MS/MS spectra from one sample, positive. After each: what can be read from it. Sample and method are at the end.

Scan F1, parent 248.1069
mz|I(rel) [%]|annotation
248.1068|100|C17H14NO+ (precursor)
220.1120|49|C16H14N+
133.0522|19|C8H7NO+•
129.0573|14|C9H7N+•
157.0522|6|C10H7NO+•
105.0576|3|
161.0470|2|
87.0444|1|
Result: Tentatively 2-phenyl-1-quinolin-4-ylethanone, O=C(Cc1ccccc1)c1ccnc2ccccc12 (C17H13NO, [M+H]+). Retention 365 s.
Possible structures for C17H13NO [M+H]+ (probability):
  0.57 2-phenyl-1-quinolin-4-ylethanone, O=C(Cc1ccccc1)c1ccnc2ccccc12
  0.43 something else

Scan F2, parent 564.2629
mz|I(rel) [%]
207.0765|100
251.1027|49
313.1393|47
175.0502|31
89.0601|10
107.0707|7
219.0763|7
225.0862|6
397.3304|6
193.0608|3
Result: Low-mass fragments fit 107.0707 C4H11O3+, 89.0601 C4H9O2+. No confident formula. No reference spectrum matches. Retention 348 s.

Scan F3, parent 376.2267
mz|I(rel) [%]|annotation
376.2269|100|C25H30NO2+ (precursor)
159.0679|81|C10H9NO+•
160.0757|13|C10H10NO+
130.0652|13|C9H8N+
149.0596|10|C9H9O2+
330.1231|9|
158.0600|6|C10H8NO+
185.0709|5|
188.0710|3|C11H10NO2+
213.0663|2|
Result: Likely formula C25H29NO2 ([M+H]+, ion C25H30NO2+). Retention 357 s.

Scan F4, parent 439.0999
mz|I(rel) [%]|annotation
207.0652|100|C11H11O4+
439.1000|84|C21H20NaO9+ (precursor)
237.0759|30|C12H13O5+
193.0497|26|C10H9O4+
163.0389|25|C9H7O3+
149.0234|6|C8H5O3+
177.0547|3|
259.1443|2|
Result: Tentatively COC(=O)c1ccc(C(=O)OCCOC(=O)c2ccc(C(=O)OCCO)cc2)cc1 (C21H20O9, [M+Na]+). Retention 347 s.
Possible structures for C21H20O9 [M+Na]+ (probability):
  0.51 COC(=O)c1ccc(C(=O)OCCOC(=O)c2ccc(C(=O)OCCO)cc2)cc1
  0.03 COC(=O)c1ccccc1C(=O)OCCOC(=O)c1ccccc1C(=O)OCCO (in silico)
  0.46 something else

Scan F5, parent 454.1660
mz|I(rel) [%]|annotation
454.1661|100|C29H20N5O+ (precursor)
156.0444|60|C10H6NO+
282.1025|27|C19H12N3+
128.0497|23|C9H6N+
130.0651|15|C9H8N+
272.1176|10|C18H14N3+
325.1081|8|C20H13N4O+
298.1218|7|C21H16NO+
300.1126|6|C19H14N3O+
169.0758|3|C11H9N2+
Result: [M+H]+ of C29H19N5O; a weak lead is O=C(NC1c2ccccc2-c2c(-c3nc4ccncc4[nH]3)cccc21)c1cccc2cnccc12 or something close to it. Retention 353 s.
Possible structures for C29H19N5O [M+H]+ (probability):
  0.30 O=C(NC1=c2ccccc2=C2C1=CC=CC2c1nc2ccncc2[nH]1)c1cccc2ncccc12
  0.13 O=C(NC1c2ccccc2-c2c(-c3nc4ccncc4[nH]3)cccc21)c1cccc2ncccc12
  0.12 O=C(NC1c2ccccc2-c2c(-c3nc4ccncc4[nH]3)cccc21)c1cncc2ccccc12
  0.07 O=C(NC1c2ccccc2-c2c(-c3nc4ccncc4[nH]3)cccc21)c1cccc2cnccc12
  0.06 O=C(NC1c2ccccc2-c2c(-c3nc4ccncc4[nH]3)cccc21)c1ccnc2ccccc12
  0.32 something else

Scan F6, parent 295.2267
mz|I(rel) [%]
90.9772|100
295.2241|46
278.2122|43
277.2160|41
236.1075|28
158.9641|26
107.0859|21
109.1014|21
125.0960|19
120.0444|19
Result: Ion formula C18H31O3+; adduct and structure open. Retention 343 s.

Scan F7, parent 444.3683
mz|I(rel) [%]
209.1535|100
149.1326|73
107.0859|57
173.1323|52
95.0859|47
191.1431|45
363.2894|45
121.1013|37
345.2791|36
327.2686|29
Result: Tentative formulas, best first: C25H50NO5+ (100% of fragment height). If C25H50NO5+: peaks explained: 363.2894 C23H39O3+, 345.2791 C23H37O2+, 327.2686 C23H35O+, 209.1535 C13H21O2+, 191.1431 C13H19O+, 173.1323 C13H17+, 149.1326 C11H17+, 121.1013 C9H13+, 107.0859 C8H11+, 95.0859 C7H11+. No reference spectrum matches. Retention 338 s.

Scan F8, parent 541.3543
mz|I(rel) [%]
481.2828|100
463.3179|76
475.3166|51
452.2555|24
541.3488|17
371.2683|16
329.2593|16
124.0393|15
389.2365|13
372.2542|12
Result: No confident formula. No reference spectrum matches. Retention 363 s.

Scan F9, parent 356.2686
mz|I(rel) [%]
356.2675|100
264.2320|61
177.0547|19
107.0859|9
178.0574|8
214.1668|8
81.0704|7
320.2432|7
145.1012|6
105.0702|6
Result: Low-mass fragments fit 145.1012 C11H13+, 107.0859 C8H11+, 105.0702 C8H9+, 81.0704 C6H9+. No confident formula. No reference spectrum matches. Retention 357 s.

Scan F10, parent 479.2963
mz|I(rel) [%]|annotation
479.2977|100|C25H44NaO7+ (precursor)
163.0389|26|C9H7O3+
164.0423|14|
290.2477|5|
282.1060|3|
177.0547|3|C10H9O3+
416.2873|2|
281.1022|2|
421.2901|2|
149.0239|2|C8H5O3+
Result: Likely formula C25H44O7 ([M+Na]+, ion C25H44NaO7+). Another ion of the same compound would help confirm this. Retention 336 s.

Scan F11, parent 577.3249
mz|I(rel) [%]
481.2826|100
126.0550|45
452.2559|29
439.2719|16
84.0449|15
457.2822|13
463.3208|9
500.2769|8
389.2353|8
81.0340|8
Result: Low-mass fragments fit 84.0449 C4H6NO+, 81.0340 C5H5O+. Often a marker: 84.0449 (glutamate or glutamine fragment); isomers are possible. No confident formula. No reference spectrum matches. Retention 360 s.

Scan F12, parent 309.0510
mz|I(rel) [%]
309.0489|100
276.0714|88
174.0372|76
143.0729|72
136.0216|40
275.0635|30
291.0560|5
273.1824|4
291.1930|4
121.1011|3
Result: Neutral losses: H2S to 275.0635. Tentative formulas, best first: C17H13N2S2+ (76% of fragment height). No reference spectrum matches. Retention 359 s.

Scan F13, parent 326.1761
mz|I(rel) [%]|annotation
326.1751|100|C20H24NO3+ (precursor)
294.1487|54|C19H20NO2+
170.0600|10|C11H8NO+
180.0807|8|C13H10N+
183.0679|6|C12H9NO+•
266.1538|5|C18H20NO+
196.0758|5|C13H10NO+
168.0807|4|C12H10N+
213.0656|4|
184.0756|3|C12H10NO+
Result: Likely formula C20H23NO3 ([M+H]+, ion C20H24NO3+). Retention 348 s.

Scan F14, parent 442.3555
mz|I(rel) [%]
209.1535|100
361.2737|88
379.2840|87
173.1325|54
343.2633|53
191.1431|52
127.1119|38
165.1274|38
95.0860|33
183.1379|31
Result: Low-mass fragments fit 173.1325 C13H17+, 95.0860 C7H11+. No confident formula. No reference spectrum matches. Retention 369 s.

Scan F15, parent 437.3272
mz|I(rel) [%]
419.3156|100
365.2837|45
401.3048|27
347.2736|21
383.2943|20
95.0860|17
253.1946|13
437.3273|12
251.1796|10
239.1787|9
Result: Neutral losses: H2O to 419.3156, 2 H2O to 401.3048, 3 H2O to 383.2943. Tentative formulas, best first: C26H45O5+ (87% of fragment height); C27H41N4O+ (93% of fragment height). If C26H45O5+: fragments: 419.3156 C26H43O4+, 401.3048 C26H41O3+, 383.2943 C26H39O2+, 365.2837 C26H37O+, 347.2736 C26H35+, 239.1787 C18H23+, 95.0860 C7H11+. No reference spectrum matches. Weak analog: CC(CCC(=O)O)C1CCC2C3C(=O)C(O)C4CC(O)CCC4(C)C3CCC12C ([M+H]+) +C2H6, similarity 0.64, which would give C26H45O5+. Retention 341 s.

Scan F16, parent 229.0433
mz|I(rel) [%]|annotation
144.0444|100|C9H6NO+ (piece *C(=O)c1c[nH]c2ccccc12)
86.0064|34|C3H4NS+
229.0430|23|C12H9N2OS+ (precursor)
121.0762|3|
184.1694|2|
163.9402|2|
Result: Likely Indothiazinone, O=C(c1nccs1)c1c[nH]c2ccccc12 (C12H8N2OS, [M+H]+). Class: Indoles and derivatives. Retention 354 s.
Possible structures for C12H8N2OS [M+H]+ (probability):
  0.80 Indothiazinone, O=C(c1nccs1)c1c[nH]c2ccccc12
  0.20 something else

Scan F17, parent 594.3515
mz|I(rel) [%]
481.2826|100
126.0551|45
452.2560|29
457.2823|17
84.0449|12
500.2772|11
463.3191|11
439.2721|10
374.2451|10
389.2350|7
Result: Low-mass fragments fit 84.0449 C4H6NO+. No confident formula. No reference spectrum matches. Retention 360 s.

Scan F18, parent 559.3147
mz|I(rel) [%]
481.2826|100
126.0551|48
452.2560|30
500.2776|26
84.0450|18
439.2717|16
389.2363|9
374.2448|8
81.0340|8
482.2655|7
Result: Low-mass fragments fit 84.0450 C4H6NO+, 81.0340 C5H5O+. Often a marker: 84.0450 (glutamate or glutamine fragment); isomers are possible. No confident formula. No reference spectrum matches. Retention 361 s.

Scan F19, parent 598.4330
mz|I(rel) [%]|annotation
383.3309|100|
401.3418|52|C27H45O2+
255.2106|38|C19H27+
85.0289|21|C4H5O2+
159.1168|17|C12H15+
187.1485|17|C14H19+
213.1635|16|C16H21+
133.1013|14|C10H13+
253.1954|13|C19H25+
365.3202|12|
Result: Likely formula C33H56O8 ([M+NH4]+, ion C33H60NO8+). Class: Steroids and steroid derivatives. Retention 355 s.

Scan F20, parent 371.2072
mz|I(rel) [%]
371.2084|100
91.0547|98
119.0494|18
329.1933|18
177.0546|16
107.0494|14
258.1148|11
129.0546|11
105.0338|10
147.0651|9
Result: Low-mass fragments fit 107.0494 C7H7O+, 91.0547 C7H7+. Often a marker: 91.0547 (benzyl or tropylium); isomers are possible. Tentative formulas, best first: C20H27N4O3+ (86% of fragment height). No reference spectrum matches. Retention 345 s.

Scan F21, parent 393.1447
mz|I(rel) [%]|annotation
177.0546|100|C10H9O3+
219.0652|16|C12H11O4+
145.0283|11|C9H5O2+
276.0863|4|C14H14NO5+
83.0609|3|
Result: Best ion formula, uncertain: C22H21N2O5+. Retention 354 s.
Possible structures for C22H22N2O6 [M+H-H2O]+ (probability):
  0.12 COc1ccc2[nH]c(C(=O)O)c(CCNC(=O)C=Cc3ccc(O)c(OC)c3)c2c1
  0.88 something else

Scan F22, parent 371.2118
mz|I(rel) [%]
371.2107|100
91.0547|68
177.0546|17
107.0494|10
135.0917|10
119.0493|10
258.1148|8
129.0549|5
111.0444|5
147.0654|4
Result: Low-mass fragments fit 135.0917 C8H11N2+, 129.0549 C6H9O3+, 111.0444 C6H7O2+, 107.0494 C7H7O+, 91.0547 C7H7+. Often a marker: 91.0547 (benzyl or tropylium); isomers are possible. No confident formula. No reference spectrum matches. Retention 342 s.

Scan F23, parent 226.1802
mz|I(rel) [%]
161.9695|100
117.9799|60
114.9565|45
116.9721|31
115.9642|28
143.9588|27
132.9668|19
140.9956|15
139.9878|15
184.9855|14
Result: Best ion formula, uncertain: C13H24NO2+. The call may need more than this one scan. Much of the strong signal is not assigned to this ion. Retention 339 s.

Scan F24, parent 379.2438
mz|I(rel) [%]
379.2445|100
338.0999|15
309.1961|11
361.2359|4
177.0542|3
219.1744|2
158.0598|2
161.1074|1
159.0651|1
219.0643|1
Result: Best ion formula, uncertain: C20H36NaO5+. Another ion of the same compound would help confirm this. Retention 343 s.

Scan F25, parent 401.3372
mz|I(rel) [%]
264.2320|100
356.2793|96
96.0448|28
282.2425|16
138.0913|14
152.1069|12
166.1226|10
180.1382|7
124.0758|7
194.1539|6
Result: Neutral losses: C2H7N to 356.2793. Tentative formulas, best first: C22H45N2O4+ (85% of fragment height). The first would be C22H44N2O4 as [M+H]+. If C22H45N2O4+: fragments: 356.2793 C20H38NO4+, 282.2425 C17H32NO2+, 194.1539 C12H20NO+, 180.1382 C11H18NO+, 166.1226 C10H16NO+, 152.1069 C9H14NO+, 138.0913 C8H12NO+, 124.0758 C7H10NO+, 96.0448 C5H6NO+. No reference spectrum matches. Retention 365 s.

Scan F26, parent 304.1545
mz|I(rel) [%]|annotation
177.0547|100|C10H9O3+ feruloyl acylium
304.1542|70|C17H22NO4+ (precursor)
262.1437|45|C15H20NO3+
86.0970|12|C5H12N+ (piece *N1CCCCC1)
145.0285|11|C9H5O2+
226.8936|10|
208.8825|8|
219.0652|7|C12H11O4+ (piece *C(=O)C=Cc1ccc(OC(C)=O)c(OC)c1)
230.1173|5|C14H16NO2+
112.0760|5|C6H10NO+ (piece *C(=O)N1CCCCC1)
Result: Likely COc1cc(C=CC(=O)N2CCCCC2)ccc1OC(C)=O (C17H21NO4, [M+H]+). Class: Cinnamic acids and derivatives. Retention 352 s.
Possible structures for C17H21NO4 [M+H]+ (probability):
  0.80 COc1cc(C=CC(=O)N2CCCCC2)ccc1OC(C)=O
  0.20 something else

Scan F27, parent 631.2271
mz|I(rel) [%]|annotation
177.0545|100|C10H9O3+
219.0651|75|C12H11O4+
81.0340|27|C5H5O+
316.1179|14|C17H18NO5+
145.0281|4|
Result: Likely formula C17H17NO5 ([2M+H]+, ion C34H35N2O10+). Another ion of the same compound would help confirm this. Retention 339 s.

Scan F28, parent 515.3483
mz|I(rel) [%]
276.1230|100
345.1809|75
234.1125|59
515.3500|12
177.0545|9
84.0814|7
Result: Low-mass fragments fit 84.0814 C5H10N+. Tentative formulas, best first: C30H47N2O5+ (94% of fragment height). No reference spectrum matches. Retention 345 s.

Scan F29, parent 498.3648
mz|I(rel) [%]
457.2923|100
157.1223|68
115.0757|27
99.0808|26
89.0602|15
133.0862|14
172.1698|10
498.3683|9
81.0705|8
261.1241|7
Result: Low-mass fragments fit 115.0757 C6H11O2+, 99.0808 C6H11O+, 89.0602 C4H9O2+, 81.0705 C6H9+. No confident formula. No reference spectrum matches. Retention 351 s.

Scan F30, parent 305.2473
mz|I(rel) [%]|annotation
160.0392|100|
253.8806|68|
90.9771|68|
135.1168|65|C10H15+
127.1119|63|C8H15O+
119.0857|61|C9H11+
81.0705|60|C6H9+
178.0578|53|
305.2486|47|C20H33O2+ (precursor)
107.0858|47|C8H11+
Result: Ion formula C20H33O2+; adduct and structure open. Retention 356 s.

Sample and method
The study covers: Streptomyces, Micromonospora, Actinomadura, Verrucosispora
Acquired on: Q Exactive
Medium: medium A1
Time: 7 days
Extract: ethyl acetate
Material: bacterial culture crude extract
Method: Q Exactive, C18, positive mode
Strain: PTE-012
Title: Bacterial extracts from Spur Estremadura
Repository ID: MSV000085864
